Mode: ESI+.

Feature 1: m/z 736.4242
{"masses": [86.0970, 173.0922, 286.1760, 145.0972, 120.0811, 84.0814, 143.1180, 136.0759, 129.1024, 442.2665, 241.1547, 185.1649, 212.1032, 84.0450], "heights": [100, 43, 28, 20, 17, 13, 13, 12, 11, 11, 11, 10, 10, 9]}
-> Low-mass fragments fit 173.0922 C7H13N2O3+, 145.0972 C6H13N2O2+, 143.1180 C7H15N2O+, 136.0759 C8H10NO+, 129.1024 C6H13N2O+. Retention 302 s.

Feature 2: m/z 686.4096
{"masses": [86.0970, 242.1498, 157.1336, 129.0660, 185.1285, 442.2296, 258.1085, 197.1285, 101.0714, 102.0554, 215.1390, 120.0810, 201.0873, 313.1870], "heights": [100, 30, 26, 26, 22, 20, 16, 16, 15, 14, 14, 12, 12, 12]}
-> Low-mass fragments fit 157.1336 C8H17N2O+, 129.0660 C5H9N2O2+, 102.0554 C4H8NO2+, 101.0714 C4H9N2O+. Retention 302 s.

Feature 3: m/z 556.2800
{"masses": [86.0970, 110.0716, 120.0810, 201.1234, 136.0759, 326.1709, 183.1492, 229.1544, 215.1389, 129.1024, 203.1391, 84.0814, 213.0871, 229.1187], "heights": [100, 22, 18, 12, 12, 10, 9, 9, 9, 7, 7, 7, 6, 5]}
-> Low-mass fragments fit 136.0759 C8H10NO+, 129.1024 C6H13N2O+, 110.0716 C5H8N3+. Possible markers: 110.0716 (histidine immonium). Retention 303 s.

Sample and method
Species named by the depositors: Lingulodinium
Acquired on: Q Exactive
Preparation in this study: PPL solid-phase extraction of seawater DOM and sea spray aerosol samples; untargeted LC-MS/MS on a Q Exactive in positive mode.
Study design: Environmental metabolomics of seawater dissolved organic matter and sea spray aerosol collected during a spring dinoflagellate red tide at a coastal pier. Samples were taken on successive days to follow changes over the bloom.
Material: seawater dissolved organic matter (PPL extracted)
Setting: coastal pier, red tide bloom
Method: positive mode
Project: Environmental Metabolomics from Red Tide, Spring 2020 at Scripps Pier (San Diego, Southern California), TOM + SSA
